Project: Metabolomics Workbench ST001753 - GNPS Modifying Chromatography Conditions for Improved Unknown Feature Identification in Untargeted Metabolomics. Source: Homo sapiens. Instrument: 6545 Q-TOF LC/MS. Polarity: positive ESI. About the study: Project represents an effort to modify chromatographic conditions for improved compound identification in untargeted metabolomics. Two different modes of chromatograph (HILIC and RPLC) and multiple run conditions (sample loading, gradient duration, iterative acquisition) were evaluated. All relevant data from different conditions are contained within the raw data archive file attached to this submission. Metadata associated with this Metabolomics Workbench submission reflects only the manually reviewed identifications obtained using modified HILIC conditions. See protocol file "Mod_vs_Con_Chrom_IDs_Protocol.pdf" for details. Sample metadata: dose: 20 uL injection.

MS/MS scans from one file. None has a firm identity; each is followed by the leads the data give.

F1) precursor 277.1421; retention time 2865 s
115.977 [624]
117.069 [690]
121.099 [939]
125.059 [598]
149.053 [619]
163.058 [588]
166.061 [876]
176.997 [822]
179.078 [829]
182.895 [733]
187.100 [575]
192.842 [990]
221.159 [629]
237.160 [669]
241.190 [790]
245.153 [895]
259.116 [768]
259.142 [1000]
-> Small ions: 117.069 C9H9+.

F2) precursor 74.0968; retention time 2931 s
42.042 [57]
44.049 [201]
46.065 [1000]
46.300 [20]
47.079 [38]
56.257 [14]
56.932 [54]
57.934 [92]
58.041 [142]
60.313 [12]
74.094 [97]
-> Ion formula probably C4H12N+. Confidence 0.50.
Peaks: 46.065 C2H8N+; 44.049 C2H6N+

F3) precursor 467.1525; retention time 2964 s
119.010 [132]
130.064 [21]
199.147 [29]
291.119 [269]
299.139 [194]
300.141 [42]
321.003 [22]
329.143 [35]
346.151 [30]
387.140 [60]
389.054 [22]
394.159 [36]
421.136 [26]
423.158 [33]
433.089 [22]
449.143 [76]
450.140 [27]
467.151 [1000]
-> Ion formula probably C20H28NaO11+. Confidence 0.80.
Peaks: 467.151 precursor; 449.143 C20H26NaO10+; 394.159 C18H27NaO8+•; 387.140 C19H24NaO7+; 329.143 C12H25O10+; 291.119 C14H20NaO5+; 119.010 C5H4NaO2+

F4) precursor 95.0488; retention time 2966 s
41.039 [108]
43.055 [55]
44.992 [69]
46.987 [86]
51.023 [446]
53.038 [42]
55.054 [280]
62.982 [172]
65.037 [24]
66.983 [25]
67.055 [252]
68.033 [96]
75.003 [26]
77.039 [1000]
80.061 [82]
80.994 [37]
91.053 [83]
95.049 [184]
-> [M+H]+ of C6H6O, probably Phenol, Oc1ccccc1. Confidence 0.71.
Peaks: 95.049 precursor; 77.039 C6H5+ phenyl; 67.055 C5H7+; 53.038 C4H5+; 51.023 C4H3+; 41.039 C3H5+
Chance of each structure for C6H6O [M+H]+: Phenol, Oc1ccccc1 (71%); none of these (29%)

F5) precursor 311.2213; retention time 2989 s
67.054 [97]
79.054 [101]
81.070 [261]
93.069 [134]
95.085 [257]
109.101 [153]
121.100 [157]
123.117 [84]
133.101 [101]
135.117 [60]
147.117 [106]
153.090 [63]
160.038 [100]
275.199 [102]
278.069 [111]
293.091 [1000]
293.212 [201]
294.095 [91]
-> Ion formula probably C18H31O4+. Confidence 0.79.
Peaks: 293.212 C18H29O3+; 147.117 C11H15+; 135.117 C10H15+; 133.101 C10H13+; 123.117 C9H15+; 121.100 C9H13+; 109.101 C8H13+; 95.085 C7H11+; 93.069 C7H9+; 81.070 C6H9+; 79.054 C6H7+; 67.054 C5H7+

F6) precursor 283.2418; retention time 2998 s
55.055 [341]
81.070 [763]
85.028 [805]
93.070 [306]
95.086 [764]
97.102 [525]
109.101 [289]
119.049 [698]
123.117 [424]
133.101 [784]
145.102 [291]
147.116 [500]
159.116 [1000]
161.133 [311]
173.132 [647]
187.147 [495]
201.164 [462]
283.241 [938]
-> Ion formula probably C21H31+. Confidence 0.67.
Peaks: 283.241 precursor; 201.164 C15H21+; 187.147 C14H19+; 173.132 C13H17+; 161.133 C12H17+; 159.116 C12H15+; 147.116 C11H15+; 145.102 C11H13+; 133.101 C10H13+; 123.117 C9H15+; 109.101 C8H13+; 97.102 C7H13+; 95.086 C7H11+; 93.070 C7H9+; 81.070 C6H9+; 55.055 C4H7+

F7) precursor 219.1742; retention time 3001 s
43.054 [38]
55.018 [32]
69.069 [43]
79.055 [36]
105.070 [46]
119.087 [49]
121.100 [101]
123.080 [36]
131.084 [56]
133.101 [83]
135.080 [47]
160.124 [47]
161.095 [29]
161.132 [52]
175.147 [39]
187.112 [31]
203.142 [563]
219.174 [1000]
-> Tentatively 3,5-Di-tert-butyl-4-hydroxybenzyl alcohol, CC(C)(C)c1cc(CO)cc(C(C)(C)C)c1O (C15H24O2, [M+H-H2O]+). Likely class: Benzene and substituted derivatives. Confidence 0.63.
Peaks: 219.174 precursor; 203.142 C14H19O+; 175.147 C13H19+; 161.132 C12H17+; 161.095 C11H13O+; 135.080 C9H11O+; 133.101 C10H13+; 123.080 C8H11O+; 121.100 C9H13+; 105.070 C8H9+; 55.018 C3H3O+; 43.054 C3H7+
Chance of each structure for C15H24O2 [M+H-H2O]+: 3,5-Di-tert-butyl-4-hydroxybenzyl alcohol, CC(C)(C)c1cc(CO)cc(C(C)(C)C)c1O (63%); 2,6-di-tert-butyl-4-methoxyphenol, COc1cc(C(C)(C)C)c(O)c(C(C)(C)C)c1 (3%); none of these (34%)

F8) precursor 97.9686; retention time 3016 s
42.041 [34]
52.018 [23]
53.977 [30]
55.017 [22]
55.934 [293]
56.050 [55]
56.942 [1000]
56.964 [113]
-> Likely inorganic or metal-containing ion. Confidence 0.80.

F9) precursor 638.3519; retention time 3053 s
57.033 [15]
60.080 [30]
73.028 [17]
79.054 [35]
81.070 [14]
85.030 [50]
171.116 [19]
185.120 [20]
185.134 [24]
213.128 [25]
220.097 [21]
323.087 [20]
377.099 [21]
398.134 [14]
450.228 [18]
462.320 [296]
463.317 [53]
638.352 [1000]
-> Losses from the precursor: C6H8O6 to 462.320. Small ions: 79.054 C6H7+, 73.028 C3H5O2+, 60.080 C3H10N+, 57.033 C3H5O+.

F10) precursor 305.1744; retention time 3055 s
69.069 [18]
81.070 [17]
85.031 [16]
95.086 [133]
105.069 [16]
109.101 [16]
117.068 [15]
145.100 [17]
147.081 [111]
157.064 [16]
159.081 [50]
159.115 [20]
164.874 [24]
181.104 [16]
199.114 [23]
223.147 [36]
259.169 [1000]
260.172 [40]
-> Ion C18H25O4+, likely [M+H]+ of C18H24O4; structure open. Confidence 0.74.
Peaks: 259.169 C17H23O2+; 159.081 C11H11O+; 147.081 C10H11O+; 95.086 C7H11+

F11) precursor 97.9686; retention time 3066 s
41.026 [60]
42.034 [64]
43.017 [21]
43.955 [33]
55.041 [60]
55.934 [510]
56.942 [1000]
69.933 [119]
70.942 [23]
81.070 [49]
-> Likely inorganic or metal-containing ion. Confidence 0.80.

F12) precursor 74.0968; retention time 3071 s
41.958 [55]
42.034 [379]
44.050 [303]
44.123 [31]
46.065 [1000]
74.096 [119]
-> Ion formula C4H12N+; adduct and structure open. Confidence 1.00.
Peaks: 74.096 precursor; 46.065 C2H8N+; 44.050 C2H6N+

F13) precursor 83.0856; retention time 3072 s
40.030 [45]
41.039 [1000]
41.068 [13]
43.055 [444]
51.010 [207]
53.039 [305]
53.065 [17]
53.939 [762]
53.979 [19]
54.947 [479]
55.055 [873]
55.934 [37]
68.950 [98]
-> Ion formula C6H11+; adduct and structure open.

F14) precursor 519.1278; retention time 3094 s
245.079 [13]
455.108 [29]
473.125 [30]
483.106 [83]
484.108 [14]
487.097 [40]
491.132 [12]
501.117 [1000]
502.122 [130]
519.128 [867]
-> Ion C28H23O10+, likely [M+H]+ of C28H22O10; structure open. Confidence 0.87.
Peaks: 519.128 precursor; 501.117 C28H21O9+; 483.106 C28H19O8+
Chance of each structure for C28H22O10 [M+H]+: Aschernaphthopyrone a, CC1Cc2cc3c(-c4c(O)cc(O)c5c(O)c6c(cc45)CC(C)OC6=O)c(O)cc(O)c3c(O)c2C(=O)O1 (16%); Aschernaphthopyrone b, CC1Cc2cc3cc(O)c(-c4c(O)cc5cc6c(c(O)c5c4O)C(=O)OC(C)C6)c(O)c3c(O)c2C(=O)O1 (13%); none of these (71%)

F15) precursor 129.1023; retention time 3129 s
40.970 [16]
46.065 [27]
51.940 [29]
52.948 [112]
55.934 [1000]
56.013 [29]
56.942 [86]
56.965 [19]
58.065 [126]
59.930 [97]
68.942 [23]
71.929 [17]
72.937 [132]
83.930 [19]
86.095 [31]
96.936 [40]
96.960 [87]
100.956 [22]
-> Ion C6H13N2O+, likely [M+H]+ of C6H12N2O; structure open. Much of the strong signal is not assigned to this ion.
